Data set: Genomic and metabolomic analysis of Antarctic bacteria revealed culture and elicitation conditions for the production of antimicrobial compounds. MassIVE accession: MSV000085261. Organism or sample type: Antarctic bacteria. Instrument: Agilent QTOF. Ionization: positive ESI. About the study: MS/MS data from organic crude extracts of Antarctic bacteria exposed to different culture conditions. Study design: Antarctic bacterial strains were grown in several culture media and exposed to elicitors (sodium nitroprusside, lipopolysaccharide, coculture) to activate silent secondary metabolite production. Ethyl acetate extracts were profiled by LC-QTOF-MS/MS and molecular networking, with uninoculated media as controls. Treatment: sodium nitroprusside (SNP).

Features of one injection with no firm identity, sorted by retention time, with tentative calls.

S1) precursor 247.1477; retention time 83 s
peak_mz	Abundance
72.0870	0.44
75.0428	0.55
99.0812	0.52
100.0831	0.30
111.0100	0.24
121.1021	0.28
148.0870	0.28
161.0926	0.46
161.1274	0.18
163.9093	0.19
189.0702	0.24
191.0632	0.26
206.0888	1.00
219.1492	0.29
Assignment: Low-mass fragments fit 121.1021 C9H13+, 75.0428 C3H7O2+.

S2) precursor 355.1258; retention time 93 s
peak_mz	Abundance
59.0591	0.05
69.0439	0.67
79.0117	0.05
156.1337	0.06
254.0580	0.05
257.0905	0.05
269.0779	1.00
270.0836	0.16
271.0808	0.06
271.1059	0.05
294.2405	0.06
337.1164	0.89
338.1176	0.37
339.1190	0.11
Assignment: Losses from the precursor: H2O to 337.1164. Low-mass fragments fit 69.0439 C3H5N2+. Tentative formulas, best first: C17H20N2NaO5+ (score 0.12, explains 68%).

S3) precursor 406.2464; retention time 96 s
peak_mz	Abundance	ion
131.0496	0.27	C9H7O+
132.0523	0.04
188.1081	1.00	C12H14NO+
189.1089	0.16
202.1175	0.07
258.1942	0.04	C16H24N3+
269.0772	0.08
270.0785	0.03
276.1990	0.03
339.1329	0.04
367.1302	0.07
389.2238	0.04	C25H29N2O2+
390.2251	0.03
406.2489	0.79	precursor
Assignment: [M+H]+ of C25H31N3O2; best candidate, uncertain: Maytenine, O=C(C=Cc1ccccc1)NCCCCNCCCNC(=O)C=Cc1ccccc1. This scan alone may not settle the call.
Ranked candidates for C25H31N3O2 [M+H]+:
Maytenine, O=C(C=Cc1ccccc1)NCCCCNCCCNC(=O)C=Cc1ccccc1 (0.66)
none of these (0.34)

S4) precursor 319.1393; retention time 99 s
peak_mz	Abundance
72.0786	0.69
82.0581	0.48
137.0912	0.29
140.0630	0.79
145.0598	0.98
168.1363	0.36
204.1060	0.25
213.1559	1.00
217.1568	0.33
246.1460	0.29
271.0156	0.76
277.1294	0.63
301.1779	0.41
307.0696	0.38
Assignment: Losses from the precursor: C2H2O to 277.1294.

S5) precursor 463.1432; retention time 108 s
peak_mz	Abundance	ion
217.1234	0.14	C14H17O2+
231.0135	0.08
273.1736	0.20
345.0976	0.12
352.2193	0.11
415.2556	0.11
417.1814	0.07
419.1070	0.09	C22H20NaO7+
421.2167	0.12
431.0522	0.23
431.1181	1.00	C22H20N2NaO6+
432.0869	0.10
432.1228	0.18
463.1497	0.62	precursor
Assignment: Ion formula probably C23H24N2NaO7+. Another ion of the same compound would help confirm this.

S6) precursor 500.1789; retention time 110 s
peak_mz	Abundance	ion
59.0494	0.06	C3H7O+
132.0782	0.03
147.0548	0.07	C8H7N2O+
162.0866	0.03	C5H12N3O3+
270.0703	0.04	C10H12N3O6+
294.0747	0.03	C17H12NO4+
297.0885	0.14
298.0839	0.03
352.1223	0.08
458.1708	0.21	C26H24N3O5+
459.1692	0.06
482.1722	0.09	C28H24N3O5+
483.1713	0.06
500.1819	1.00	precursor
Assignment: Ion formula probably C28H26N3O6+.
Ranked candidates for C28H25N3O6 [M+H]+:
COc1cc(C2c3cnccc3C(=O)N3CC(C(=O)c4ccccc4)N(C(C)=O)CC23)cc2c1OCO2 (0.37)
COc1cc(C2c3ncccc3C(=O)N3CC(C(=O)c4ccccc4)N(C(C)=O)CC23)cc2c1OCO2 (0.05)
COc1cc(C2c3cccnc3C(=O)N3CC(C(=O)c4ccccc4)N(C(C)=O)CC23)cc2c1OCO2 (0.04)
none of these (0.54)

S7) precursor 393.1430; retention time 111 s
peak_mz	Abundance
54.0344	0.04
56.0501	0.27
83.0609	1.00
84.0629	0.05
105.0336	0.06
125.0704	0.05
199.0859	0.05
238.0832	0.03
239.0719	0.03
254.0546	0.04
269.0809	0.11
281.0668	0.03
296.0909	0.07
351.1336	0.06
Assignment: Low-mass fragments fit 83.0609 C4H7N2+, 56.0501 C3H6N+. Tentative formulas, best first: C22H21N2O5+ (score 0.50, explains 90%).

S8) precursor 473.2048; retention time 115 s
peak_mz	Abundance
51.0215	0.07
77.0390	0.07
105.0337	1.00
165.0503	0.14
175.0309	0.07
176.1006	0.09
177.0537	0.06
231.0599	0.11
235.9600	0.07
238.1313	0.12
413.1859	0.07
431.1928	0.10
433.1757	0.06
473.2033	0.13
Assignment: Losses from the precursor: C2H2O to 431.1928. Low-mass fragments fit 77.0390 C6H5+.

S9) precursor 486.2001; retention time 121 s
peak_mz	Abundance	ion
81.0656	0.25
105.0340	0.14	C7H5O+
145.0972	0.10	C6H13N2O2+
156.0410	0.08
251.0801	0.18	C15H11N2O2+
265.0667	0.12
269.0735	0.15
292.1429	0.14	C18H18N3O+
344.1357	0.12
352.1297	0.14
411.1499	0.09
443.2415	0.08
444.1869	0.13	C26H26N3O4+
486.2033	1.00	precursor
Assignment: Ion formula probably C28H28N3O5+. This scan alone may not settle the call.
Ranked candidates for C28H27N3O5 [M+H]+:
COc1cc(C2c3cccnc3C(=O)N3CC(Cc4ccccc4)N(C(C)=O)CC23)cc2c1OCO2 (0.12)
COc1cc(C2c3cnccc3C(=O)N3CC(Cc4ccccc4)N(C(C)=O)CC23)cc2c1OCO2 (0.05)
COc1cc(C2c3ncccc3C(=O)N3CC(Cc4ccccc4)N(C(C)=O)CC23)cc2c1OCO2 (0.05)
none of these (0.78)

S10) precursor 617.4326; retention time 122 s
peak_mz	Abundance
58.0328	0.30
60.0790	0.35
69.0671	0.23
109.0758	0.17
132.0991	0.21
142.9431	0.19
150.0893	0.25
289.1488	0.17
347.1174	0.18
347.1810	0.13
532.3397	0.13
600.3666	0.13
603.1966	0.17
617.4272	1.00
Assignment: Low-mass fragments fit 109.0758 C6H9N2+, 60.0790 C3H10N+.

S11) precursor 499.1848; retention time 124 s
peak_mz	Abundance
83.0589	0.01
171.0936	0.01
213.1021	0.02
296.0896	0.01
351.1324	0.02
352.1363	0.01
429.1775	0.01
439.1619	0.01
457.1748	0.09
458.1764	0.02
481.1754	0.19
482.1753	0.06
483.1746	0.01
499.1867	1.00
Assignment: Losses from the precursor: H2O to 481.1754, C2H2O to 457.1748.

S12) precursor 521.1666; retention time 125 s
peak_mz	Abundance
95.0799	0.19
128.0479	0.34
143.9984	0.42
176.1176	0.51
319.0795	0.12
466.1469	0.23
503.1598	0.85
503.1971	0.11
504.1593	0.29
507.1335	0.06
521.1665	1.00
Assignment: Losses from the precursor: H2O to 503.1598. Tentative formulas, best first: C24H30N2O9P+ (score 0.27, explains 81%).

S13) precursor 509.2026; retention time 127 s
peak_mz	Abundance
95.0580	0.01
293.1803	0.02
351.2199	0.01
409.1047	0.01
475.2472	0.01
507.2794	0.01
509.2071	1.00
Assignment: Ion formula probably C22H40KNaO7P+. Another ion of the same compound would help confirm this.

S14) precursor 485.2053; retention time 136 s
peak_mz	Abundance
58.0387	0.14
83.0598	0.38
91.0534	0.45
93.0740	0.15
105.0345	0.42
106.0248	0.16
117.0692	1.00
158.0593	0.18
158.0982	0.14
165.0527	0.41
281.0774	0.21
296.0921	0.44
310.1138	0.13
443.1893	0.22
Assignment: No confident match or formula.

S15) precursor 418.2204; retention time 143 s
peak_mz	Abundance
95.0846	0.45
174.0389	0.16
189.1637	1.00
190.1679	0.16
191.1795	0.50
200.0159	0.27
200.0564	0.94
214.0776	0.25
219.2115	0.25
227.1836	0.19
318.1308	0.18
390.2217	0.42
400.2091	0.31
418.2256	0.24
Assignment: Losses from the precursor: H2O to 400.2091.

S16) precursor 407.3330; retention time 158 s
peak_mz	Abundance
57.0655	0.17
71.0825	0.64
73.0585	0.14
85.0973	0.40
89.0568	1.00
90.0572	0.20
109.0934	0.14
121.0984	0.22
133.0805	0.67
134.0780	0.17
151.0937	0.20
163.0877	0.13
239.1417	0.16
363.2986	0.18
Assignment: Ion C22H47O6+, likely [M+H]+ of C22H46O6; structure open. Some main peaks are unassigned, so the spectrum may be mixed.

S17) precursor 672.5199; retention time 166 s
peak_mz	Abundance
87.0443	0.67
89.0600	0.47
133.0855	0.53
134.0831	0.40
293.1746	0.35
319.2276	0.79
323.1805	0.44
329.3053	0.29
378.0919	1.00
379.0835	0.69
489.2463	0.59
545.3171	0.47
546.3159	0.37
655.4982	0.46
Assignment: Ion formula probably C34H74NO11+. This spectrum alone may not be enough to confirm it.

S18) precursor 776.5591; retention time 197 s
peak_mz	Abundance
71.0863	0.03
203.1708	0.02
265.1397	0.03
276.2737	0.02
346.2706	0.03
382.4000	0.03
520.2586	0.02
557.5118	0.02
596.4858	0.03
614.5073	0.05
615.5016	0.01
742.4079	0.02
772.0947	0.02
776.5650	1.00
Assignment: Losses from the precursor: C6H10O5 to 614.5073. Low-mass fragments fit 71.0863 C5H11+.

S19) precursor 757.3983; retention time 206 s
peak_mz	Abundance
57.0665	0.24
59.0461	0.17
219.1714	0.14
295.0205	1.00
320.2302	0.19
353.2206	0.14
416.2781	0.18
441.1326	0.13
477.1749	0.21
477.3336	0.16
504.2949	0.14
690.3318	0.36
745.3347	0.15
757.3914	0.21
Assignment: Unassigned.

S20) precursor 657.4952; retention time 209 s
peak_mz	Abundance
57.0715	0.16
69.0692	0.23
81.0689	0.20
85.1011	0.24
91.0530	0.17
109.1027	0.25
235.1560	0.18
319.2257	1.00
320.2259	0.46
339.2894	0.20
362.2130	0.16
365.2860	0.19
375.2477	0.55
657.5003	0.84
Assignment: Low-mass fragments fit 85.1011 C6H13+, 69.0692 C5H9+.

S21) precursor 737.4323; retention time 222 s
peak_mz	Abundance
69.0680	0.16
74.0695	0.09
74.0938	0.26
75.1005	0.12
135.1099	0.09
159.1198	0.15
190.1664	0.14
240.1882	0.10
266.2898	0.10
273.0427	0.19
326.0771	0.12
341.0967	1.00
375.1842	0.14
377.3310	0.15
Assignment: Low-mass fragments fit 74.0695 C2H8N3+, 69.0680 C5H9+.
